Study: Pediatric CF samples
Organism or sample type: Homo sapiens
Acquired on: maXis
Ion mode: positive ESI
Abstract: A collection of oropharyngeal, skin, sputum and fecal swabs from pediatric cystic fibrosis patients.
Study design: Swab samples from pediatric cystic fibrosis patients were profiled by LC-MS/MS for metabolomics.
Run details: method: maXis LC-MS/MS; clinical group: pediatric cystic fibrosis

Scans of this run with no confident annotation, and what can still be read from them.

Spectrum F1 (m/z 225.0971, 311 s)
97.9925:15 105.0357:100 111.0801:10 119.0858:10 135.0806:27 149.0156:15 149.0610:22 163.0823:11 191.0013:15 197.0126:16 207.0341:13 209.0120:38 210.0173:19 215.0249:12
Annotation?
No confident formula. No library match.

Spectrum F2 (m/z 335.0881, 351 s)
99.0446:7[C5H7O2+] 105.0335:100[C7H5O+] 106.0387:24 111.0722:6 149.0597:98[C9H9O2+] 150.0622:45 159.1122:8 165.0438:6 189.0424:8 209.8438:6 224.1227:8 237.0964:7 243.0927:7 333.2311:8
What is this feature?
Tentative composition C18H16NaO5+.

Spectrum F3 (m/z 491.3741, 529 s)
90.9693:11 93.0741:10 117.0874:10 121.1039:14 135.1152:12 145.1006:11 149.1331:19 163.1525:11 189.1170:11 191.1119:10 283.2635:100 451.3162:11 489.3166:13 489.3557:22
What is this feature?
By mass alone: 145.1006 C11H13+. No confident formula. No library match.

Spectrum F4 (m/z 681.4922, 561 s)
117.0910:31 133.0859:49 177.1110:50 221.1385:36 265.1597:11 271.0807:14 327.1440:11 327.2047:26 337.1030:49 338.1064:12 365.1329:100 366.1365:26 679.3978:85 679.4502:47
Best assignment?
By mass alone: 133.0859 C6H13O3+, 117.0910 C6H13O2+. No confident formula. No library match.

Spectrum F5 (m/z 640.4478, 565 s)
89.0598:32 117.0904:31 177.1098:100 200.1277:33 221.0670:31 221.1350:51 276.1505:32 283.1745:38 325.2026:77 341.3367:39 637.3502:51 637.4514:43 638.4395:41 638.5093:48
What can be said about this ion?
By mass alone: 89.0598 C4H9O2+. No confident formula. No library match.

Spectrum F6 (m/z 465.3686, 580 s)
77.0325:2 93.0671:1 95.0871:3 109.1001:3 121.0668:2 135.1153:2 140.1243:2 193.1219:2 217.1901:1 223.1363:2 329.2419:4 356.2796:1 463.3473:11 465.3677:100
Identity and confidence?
By mass alone: 109.1001 C8H13+. No confident formula. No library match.

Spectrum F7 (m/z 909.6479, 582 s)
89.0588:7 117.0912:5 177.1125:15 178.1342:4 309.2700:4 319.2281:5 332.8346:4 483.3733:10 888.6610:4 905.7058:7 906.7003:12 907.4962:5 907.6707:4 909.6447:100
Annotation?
Tentative composition C46H94NaO15+. Another ion of the same compound would help confirm this.

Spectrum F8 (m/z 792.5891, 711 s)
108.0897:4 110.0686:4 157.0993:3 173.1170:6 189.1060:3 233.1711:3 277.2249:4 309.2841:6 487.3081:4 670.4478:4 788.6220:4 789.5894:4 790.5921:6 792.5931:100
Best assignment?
Tentative composition C44H83NNaO9+. Another ion of the same compound would help confirm this.
